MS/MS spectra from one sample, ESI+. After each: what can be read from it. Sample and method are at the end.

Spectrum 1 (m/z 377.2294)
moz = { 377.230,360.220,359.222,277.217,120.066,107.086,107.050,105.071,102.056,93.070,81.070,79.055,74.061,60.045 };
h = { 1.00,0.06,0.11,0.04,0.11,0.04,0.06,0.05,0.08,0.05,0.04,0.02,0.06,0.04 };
Fragments with one fitting formula: 120.066 C4H10NO3+, 107.086 C8H11+, 107.050 C7H7O+, 105.071 C8H9+, 102.056 C4H8NO2+, 93.070 C7H9+, 81.070 C6H9+, 79.055 C6H7+, 74.061 C3H8NO+. Retention time: 16.0 min.

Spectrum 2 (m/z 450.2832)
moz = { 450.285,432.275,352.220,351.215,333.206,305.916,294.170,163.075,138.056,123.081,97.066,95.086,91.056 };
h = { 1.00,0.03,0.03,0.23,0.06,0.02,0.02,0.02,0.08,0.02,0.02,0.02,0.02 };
Precursor loses H2O to 432.275. Fragments with one fitting formula: 138.056 C7H8NO2+, 123.081 C8H11O+, 97.066 C6H9O+, 95.086 C7H11+. Retention time: 16.0 min.

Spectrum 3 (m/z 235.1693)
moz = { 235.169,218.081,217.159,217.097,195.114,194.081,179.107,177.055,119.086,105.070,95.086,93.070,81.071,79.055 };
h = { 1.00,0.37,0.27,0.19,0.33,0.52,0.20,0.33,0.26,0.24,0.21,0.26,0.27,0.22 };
Ion formula C15H23O2+; adduct and structure open. Confidence 1.00. Retention time: 16.0 min.
Peak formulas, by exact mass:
- 235.169 precursor
- 217.159 C15H21O+ loss of H2O
- 179.107 C11H15O2+ loss of C4H8
- 119.086 C9H11+
- 105.070 C8H9+
- 95.086 C7H11+
- 93.070 C7H9+
- 81.071 C6H9+
- 79.055 C6H7+

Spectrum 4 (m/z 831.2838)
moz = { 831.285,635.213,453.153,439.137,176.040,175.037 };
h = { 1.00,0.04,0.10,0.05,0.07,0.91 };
Likely formula C42H48O16 ([M+Na]+, ion C42H48NaO16+). Confidence 0.82. Retention time: 16.0 min.
Peak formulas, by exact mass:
- 831.285 precursor
- 453.153 C23H26NaO8+
- 175.037 C8H8NaO3+
Chance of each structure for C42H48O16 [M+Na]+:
- COc1cc(C(=O)C(CO)Oc2c(OC)cc(C3OCC4C(c5cc(OC)c(OC(CO)C(O)c6ccc(O)c(OC)c6)c(OC)c5)OCC34)cc2OC)ccc1O (in silico): 0.07
- COc1cc(C(=O)C(CO)Oc2ccc(C(O)C(CO)Oc3c(OC)cc(C4OCC5C(c6cc(OC)c(O)c(OC)c6)OCC45)cc3OC)cc2OC)ccc1O (in silico): 0.03
- COc1cc(C(=O)C(CO)Oc2c(OC)cc(C3OCC4C(c5cc(OC)c(OC(CO)C(O)c6cccc(O)c6OC)c(OC)c5)OCC34)cc2OC)ccc1O (in silico): 0.03
- something else: 0.87

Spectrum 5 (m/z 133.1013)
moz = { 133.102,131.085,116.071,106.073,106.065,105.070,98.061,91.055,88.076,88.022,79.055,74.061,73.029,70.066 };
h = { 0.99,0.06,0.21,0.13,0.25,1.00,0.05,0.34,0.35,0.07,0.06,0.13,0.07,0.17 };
Precursor loses C2H4 to 105.070, C3H6 to 91.055. Fragments with one fitting formula: 105.070 C8H9+, 91.055 C7H7+, 79.055 C6H7+. Retention time: 16.0 min.

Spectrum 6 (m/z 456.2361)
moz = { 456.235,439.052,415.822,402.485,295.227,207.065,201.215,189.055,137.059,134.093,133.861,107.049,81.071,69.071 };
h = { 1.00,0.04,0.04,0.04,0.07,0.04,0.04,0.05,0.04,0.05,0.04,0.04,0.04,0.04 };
Ion formula C21H39KNO7+; adduct and structure open. This ion alone may not settle the call. Retention time: 16.0 min.

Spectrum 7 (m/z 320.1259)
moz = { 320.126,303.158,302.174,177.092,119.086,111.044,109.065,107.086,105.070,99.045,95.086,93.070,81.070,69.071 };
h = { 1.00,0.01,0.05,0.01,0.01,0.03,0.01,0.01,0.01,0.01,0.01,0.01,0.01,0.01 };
Fragments with one fitting formula: 119.086 C9H11+, 111.044 C6H7O2+, 109.065 C7H9O+, 107.086 C8H11+, 105.070 C8H9+, 99.045 C5H7O2+, 95.086 C7H11+, 93.070 C7H9+, 81.070 C6H9+, 69.071 C5H9+. Retention time: 16.0 min.

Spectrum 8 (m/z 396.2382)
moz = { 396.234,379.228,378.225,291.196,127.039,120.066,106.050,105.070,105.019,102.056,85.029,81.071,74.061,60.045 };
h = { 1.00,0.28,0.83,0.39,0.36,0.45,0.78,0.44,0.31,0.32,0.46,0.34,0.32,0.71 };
Fragments with one fitting formula: 127.039 C6H7O3+, 120.066 C4H10NO3+, 106.050 C3H8NO3+, 105.070 C8H9+, 105.019 C3H5O4+, 102.056 C4H8NO2+, 85.029 C4H5O2+, 81.071 C6H9+, 74.061 C3H8NO+. Retention time: 16.0 min.

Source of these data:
Source: Cyrtopodium glutiniferum
Mass spectrometer: Q Exactive Plus
Preparation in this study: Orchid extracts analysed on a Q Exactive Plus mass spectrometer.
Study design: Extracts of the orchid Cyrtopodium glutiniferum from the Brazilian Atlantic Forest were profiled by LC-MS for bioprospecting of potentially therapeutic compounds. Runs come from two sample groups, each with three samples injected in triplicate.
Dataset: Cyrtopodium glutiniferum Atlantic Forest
